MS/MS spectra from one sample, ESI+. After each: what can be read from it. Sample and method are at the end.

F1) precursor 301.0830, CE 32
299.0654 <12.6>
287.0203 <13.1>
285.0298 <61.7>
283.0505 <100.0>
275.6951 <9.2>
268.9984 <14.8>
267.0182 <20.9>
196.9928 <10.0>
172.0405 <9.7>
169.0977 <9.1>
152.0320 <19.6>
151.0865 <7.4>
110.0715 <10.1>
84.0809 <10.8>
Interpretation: Ion formula C10H18N2NaO5S+; adduct and structure open. Another ion of the same compound would help confirm this. The spectrum may be mixed. tR 3.3 min.

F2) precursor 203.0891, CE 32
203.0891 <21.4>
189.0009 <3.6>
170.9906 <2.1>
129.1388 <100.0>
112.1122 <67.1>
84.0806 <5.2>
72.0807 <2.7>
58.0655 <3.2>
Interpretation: Fragments with one fitting formula: 84.0806 C5H10N+. The spectrum may be mixed. tR 3.3 min.

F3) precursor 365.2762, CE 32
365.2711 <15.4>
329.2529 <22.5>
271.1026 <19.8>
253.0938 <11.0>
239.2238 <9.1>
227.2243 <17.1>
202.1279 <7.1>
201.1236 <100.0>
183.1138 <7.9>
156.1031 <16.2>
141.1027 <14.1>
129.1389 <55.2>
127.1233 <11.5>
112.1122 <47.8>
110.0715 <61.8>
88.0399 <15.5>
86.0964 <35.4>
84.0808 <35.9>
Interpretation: C16H37N4O5+; most likely C16H36N4O5 as [M+H]+. No structure assigned. Class: Organooxygen compounds. A better scan would help confirm this. tR 3.3 min.
Peaks: 239.2238 C13H27N4+ loss of C3H10O5; 183.1138 C9H15N2O2+ loss of C7H22N2O3; 141.1027 C7H13N2O+; 129.1389 C7H17N2+; 127.1233 C7H15N2+; 112.1122 C7H14N+; 110.0715 C5H8N3+; 88.0399 C3H6NO2+; 86.0964 C5H12N+; 84.0808 C5H10N+

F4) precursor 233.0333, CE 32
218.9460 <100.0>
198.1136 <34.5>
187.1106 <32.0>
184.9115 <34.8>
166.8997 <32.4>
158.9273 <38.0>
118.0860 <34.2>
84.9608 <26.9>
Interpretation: Reads as inorganic or metal-containing ion. tR 3.3 min.

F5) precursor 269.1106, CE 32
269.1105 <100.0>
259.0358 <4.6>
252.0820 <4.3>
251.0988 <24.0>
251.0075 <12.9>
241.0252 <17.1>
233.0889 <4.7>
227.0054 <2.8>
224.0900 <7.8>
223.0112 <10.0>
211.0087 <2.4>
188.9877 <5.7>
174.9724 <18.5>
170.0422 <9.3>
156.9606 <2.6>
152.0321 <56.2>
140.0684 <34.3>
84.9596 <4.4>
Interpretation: Tentatively gamma-glutamylvaline, CC(C)C(NC(=O)CCC(N)C(=O)O)C(=O)O (C10H18N2O5, [M+Na]+). Another ion of the same compound would help confirm this. tR 3.4 min.
Peaks: 269.1105 C10H18N2NaO5+ precursor; 224.0900 C9H15NNaO4+ loss of CH3NO; 170.0422 C5H9NNaO4+ loss of C5H9NO; 152.0321 C5H7NNaO3+ loss of C5H11NO2; 140.0684 C5H11NNaO2+ loss of C5H7NO3

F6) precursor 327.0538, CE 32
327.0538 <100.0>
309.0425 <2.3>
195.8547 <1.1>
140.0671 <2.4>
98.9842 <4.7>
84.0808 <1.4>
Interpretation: Neutral losses: H2O to 309.0425. Fragments with one fitting formula: 84.0808 C5H10N+. Often a marker: 84.0808 (lysine or pipecolate immonium); isomers are possible. tR 3.4 min.

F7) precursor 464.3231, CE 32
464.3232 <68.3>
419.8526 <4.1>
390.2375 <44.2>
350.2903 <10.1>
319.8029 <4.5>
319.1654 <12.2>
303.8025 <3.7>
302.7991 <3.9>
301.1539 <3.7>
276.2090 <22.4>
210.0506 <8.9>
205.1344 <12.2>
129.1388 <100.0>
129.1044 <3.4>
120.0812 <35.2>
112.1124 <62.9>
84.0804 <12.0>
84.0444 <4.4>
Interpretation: Fragments with one fitting formula: 129.1388 C7H17N2+, 120.0812 C8H10N+, 112.1124 C7H14N+, 84.0804 C5H10N+. Often a marker: 120.0812 (phenylalanine immonium); isomers are possible. tR 3.4 min.

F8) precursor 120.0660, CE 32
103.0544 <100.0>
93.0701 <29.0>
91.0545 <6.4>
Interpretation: Best ion formula, uncertain: C4H10NO3+. This spectrum alone may not be enough to confirm it. The spectrum may be mixed. tR 3.4 min.

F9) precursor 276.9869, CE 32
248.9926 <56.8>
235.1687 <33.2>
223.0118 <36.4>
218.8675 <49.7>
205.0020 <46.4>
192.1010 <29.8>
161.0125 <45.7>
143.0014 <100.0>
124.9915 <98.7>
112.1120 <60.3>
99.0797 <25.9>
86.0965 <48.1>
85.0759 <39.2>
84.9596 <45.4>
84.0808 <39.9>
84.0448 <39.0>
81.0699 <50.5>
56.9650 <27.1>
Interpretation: Neutral losses: CO to 248.9926. The spectrum may be mixed. tR 3.5 min.

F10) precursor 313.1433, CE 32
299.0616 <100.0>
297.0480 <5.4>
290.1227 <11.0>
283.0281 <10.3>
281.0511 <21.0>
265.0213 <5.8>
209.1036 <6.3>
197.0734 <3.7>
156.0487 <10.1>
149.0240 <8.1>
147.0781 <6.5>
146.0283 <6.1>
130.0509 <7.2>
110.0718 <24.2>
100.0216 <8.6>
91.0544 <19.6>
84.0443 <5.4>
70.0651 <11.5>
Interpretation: Fragments with one fitting formula: 110.0718 C5H8N3+, 91.0544 C7H7+, 84.0443 C4H6NO+, 70.0651 C4H8N+. Often a marker: 110.0718 (histidine immonium), 91.0544 (benzyl or tropylium); isomers are possible. The spectrum may be mixed. tR 3.5 min.

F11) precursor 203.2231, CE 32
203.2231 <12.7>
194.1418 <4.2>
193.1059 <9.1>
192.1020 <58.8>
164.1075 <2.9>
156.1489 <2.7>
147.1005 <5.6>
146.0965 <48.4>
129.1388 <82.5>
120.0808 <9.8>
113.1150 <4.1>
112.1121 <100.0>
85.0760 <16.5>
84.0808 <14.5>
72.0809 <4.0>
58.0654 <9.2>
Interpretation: Best ion formula, uncertain: C10H27N4+. This spectrum alone may not be enough to confirm it. Much of the strong signal is not assigned to this ion. The spectrum may be mixed. tR 3.5 min.

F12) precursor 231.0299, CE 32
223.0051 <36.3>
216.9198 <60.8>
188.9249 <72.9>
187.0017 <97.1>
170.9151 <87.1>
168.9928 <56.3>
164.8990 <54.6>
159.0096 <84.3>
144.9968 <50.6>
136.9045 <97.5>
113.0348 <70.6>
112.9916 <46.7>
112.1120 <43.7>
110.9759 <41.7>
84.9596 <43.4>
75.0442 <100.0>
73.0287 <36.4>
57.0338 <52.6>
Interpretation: Fragments with one fitting formula: 113.0348 C4H5N2O2+, 75.0442 C3H7O2+, 73.0287 C3H5O2+. The spectrum may be mixed. tR 3.6 min.

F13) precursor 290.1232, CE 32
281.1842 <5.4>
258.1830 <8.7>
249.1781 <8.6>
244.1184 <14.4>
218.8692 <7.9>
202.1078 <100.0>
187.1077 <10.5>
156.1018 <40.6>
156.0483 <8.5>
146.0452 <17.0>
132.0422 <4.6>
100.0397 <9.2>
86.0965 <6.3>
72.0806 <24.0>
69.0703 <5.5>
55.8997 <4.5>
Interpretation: C12H20NO7+; most likely C12H19NO7 as [M+H]+. No structure assigned. Class: Carboxylic acids and derivatives. tR 3.6 min.
Peaks: 244.1184 C11H18NO5+ loss of CH2O2; 202.1078 C9H16NO4+ loss of C3H4O3; 156.1018 C8H14NO2+ loss of C4H6O5; 146.0452 C5H8NO4+ loss of C7H12O3; 100.0397 C4H6NO2+ loss of C8H14O5; 86.0965 C5H12N+; 72.0806 C4H10N+; 69.0703 C5H9+

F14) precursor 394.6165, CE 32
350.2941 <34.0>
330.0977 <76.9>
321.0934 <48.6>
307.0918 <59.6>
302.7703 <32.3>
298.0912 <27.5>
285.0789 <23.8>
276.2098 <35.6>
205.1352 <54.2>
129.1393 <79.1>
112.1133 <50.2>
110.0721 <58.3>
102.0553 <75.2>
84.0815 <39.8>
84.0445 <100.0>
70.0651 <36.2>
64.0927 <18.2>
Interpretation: Fragments with one fitting formula: 102.0553 C4H8NO2+, 84.0445 C4H6NO+, 70.0651 C4H8N+. Often a marker: 84.0445 (glutamate or glutamine fragment), 70.0651 (proline immonium); isomers are possible. tR 3.6 min.

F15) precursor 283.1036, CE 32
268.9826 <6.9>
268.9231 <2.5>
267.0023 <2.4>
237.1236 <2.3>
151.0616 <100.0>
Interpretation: C11H15N4O5+; most likely C11H14N4O5 as [M+H]+. No structure assigned. tR 3.6 min.
Peaks: 151.0616 C6H7N4O+ loss of C5H8O4

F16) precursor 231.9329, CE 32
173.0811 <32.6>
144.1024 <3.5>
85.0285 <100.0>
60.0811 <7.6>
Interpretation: Unassigned. The spectrum may be mixed. tR 3.7 min.

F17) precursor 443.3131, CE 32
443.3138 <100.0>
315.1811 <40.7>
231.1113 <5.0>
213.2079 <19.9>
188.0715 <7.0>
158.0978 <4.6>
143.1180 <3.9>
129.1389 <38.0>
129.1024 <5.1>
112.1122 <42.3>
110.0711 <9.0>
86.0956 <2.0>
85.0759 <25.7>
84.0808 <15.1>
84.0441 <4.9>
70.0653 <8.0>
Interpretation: Fragments with one fitting formula: 143.1180 C7H15N2O+, 129.1389 C7H17N2+, 129.1024 C6H13N2O+, 112.1122 C7H14N+, 110.0711 C5H8N3+, 85.0759 C4H9N2+, 84.0808 C5H10N+, 84.0441 C4H6NO+, 70.0653 C4H8N+. Often a marker: 110.0711 (histidine immonium), 84.0808 (lysine or pipecolate immonium), 70.0653 (proline immonium); isomers are possible. Tentative formulas, best first: C24H39N6O2+ (score 0.40, explains 88%). tR 3.7 min.

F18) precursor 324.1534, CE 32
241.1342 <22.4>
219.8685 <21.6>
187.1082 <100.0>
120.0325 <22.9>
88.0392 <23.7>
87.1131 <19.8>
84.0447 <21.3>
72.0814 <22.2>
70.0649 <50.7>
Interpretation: Fragments with one fitting formula: 88.0392 C3H6NO2+, 84.0447 C4H6NO+, 72.0814 C4H10N+, 70.0649 C4H8N+. Often a marker: 84.0447 (glutamate or glutamine fragment), 70.0649 (proline immonium); isomers are possible. tR 3.7 min.

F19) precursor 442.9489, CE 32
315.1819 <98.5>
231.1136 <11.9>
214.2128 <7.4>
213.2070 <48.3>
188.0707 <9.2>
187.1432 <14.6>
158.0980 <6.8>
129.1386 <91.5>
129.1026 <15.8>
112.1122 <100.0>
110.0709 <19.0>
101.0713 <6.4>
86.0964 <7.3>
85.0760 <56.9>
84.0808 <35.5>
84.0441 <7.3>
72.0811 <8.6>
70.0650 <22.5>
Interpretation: Fragments with one fitting formula: 129.1386 C7H17N2+, 129.1026 C6H13N2O+, 112.1122 C7H14N+, 110.0709 C5H8N3+, 101.0713 C4H9N2O+, 86.0964 C5H12N+, 85.0760 C4H9N2+, 84.0808 C5H10N+, 84.0441 C4H6NO+, 72.0811 C4H10N+, 70.0650 C4H8N+. Often a marker: 110.0709 (histidine immonium), 84.0808 (lysine or pipecolate immonium), 70.0650 (proline immonium); isomers are possible. The spectrum may be mixed. tR 3.7 min.

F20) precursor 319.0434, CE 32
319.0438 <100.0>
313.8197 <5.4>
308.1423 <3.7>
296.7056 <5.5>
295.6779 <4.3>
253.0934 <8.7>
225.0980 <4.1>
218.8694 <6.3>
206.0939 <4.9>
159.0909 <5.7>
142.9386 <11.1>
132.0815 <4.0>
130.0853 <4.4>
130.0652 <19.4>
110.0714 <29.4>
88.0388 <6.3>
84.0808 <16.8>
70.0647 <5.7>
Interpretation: Fragments with one fitting formula: 110.0714 C5H8N3+, 84.0808 C5H10N+, 70.0647 C4H8N+. Often a marker: 110.0714 (histidine immonium), 84.0808 (lysine or pipecolate immonium), 70.0647 (proline immonium); isomers are possible. tR 3.7 min.

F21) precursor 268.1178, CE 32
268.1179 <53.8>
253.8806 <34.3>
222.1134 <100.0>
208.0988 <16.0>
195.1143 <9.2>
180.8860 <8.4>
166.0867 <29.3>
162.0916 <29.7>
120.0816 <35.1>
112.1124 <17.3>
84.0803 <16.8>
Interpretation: Best ion formula, uncertain: C13H18NO5+. Class: Carboxylic acids and derivatives. tR 3.7 min.
Ranked candidates for C13H17NO5 [M+H]+: 0.12 O=C(CC(O)CO)NC(Cc1ccccc1)C(=O)O (in silico); 0.88 something else
Peaks: 268.1179 C13H18NO5+ precursor; 222.1134 C12H16NO3+ loss of CH2O2; 166.0867 C9H12NO2+ loss of C4H6O3; 162.0916 C10H12NO+ loss of C3H6O4; 120.0816 C8H10N+ loss of C5H8O5; 112.1124 C7H14N+ loss of C6H4O5; 84.0803 C5H10N+ loss of C8H8O5

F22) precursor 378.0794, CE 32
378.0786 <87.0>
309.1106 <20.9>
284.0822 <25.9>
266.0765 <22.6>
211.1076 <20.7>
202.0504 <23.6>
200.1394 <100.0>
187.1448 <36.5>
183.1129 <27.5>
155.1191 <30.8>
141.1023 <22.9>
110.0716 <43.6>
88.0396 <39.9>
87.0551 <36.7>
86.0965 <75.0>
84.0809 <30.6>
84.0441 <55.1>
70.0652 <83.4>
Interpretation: Fragments with one fitting formula: 141.1023 C7H13N2O+, 110.0716 C5H8N3+, 88.0396 C3H6NO2+, 87.0551 C3H7N2O+, 86.0965 C5H12N+, 84.0809 C5H10N+, 84.0441 C4H6NO+, 70.0652 C4H8N+. Often a marker: 110.0716 (histidine immonium), 86.0965 (leucine or isoleucine immonium), 84.0809 (lysine or pipecolate immonium); isomers are possible. Tentative formulas, best first: C9H18N5NaO8P+ (score 0.17, explains 83%); C13H20N3O6S2+ (score 0.11, explains 84%). The spectrum may be mixed. tR 3.7 min.

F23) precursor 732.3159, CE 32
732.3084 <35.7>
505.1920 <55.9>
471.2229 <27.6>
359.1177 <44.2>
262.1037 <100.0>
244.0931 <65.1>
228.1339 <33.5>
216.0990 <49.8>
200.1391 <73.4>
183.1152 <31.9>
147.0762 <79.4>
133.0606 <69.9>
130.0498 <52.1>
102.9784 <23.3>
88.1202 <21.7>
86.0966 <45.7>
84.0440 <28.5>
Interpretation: Fragments with one fitting formula: 147.0762 C5H11N2O3+, 130.0498 C5H8NO3+, 86.0966 C5H12N+, 84.0440 C4H6NO+. Often a marker: 86.0966 (leucine or isoleucine immonium), 84.0440 (glutamate or glutamine fragment); isomers are possible. tR 3.8 min.

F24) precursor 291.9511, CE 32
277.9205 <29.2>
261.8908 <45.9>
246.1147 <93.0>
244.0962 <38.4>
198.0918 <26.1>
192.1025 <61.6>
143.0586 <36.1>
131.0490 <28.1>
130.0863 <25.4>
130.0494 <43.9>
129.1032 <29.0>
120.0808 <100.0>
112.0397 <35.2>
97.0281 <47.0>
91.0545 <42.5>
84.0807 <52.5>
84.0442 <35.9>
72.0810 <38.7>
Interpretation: Fragments with one fitting formula: 91.0545 C7H7+, 84.0807 C5H10N+, 84.0442 C4H6NO+, 72.0810 C4H10N+. Often a marker: 91.0545 (benzyl or tropylium), 84.0807 (lysine or pipecolate immonium), 84.0442 (glutamate or glutamine fragment); isomers are possible. The spectrum may be mixed. tR 3.8 min.

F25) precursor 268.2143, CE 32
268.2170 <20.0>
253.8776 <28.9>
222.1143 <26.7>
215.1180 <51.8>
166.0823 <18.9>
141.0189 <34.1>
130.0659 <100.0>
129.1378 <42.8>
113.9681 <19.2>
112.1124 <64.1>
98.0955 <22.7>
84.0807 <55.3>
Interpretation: No annotation. tR 3.8 min.

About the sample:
Sample origin: Homo sapiens
Acquired on: Thermo Q Exactive HF-X Orbitrap
Preparation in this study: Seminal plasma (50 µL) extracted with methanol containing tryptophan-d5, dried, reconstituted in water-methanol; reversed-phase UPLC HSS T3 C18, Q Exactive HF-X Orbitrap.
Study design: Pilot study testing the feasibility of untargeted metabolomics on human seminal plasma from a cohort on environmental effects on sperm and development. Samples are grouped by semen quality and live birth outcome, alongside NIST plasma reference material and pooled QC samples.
Sample metadata: material: seminal plasma; birth outcome: Not-live birth; clinical group: low semen quality; seminal quality: LSQ
Study: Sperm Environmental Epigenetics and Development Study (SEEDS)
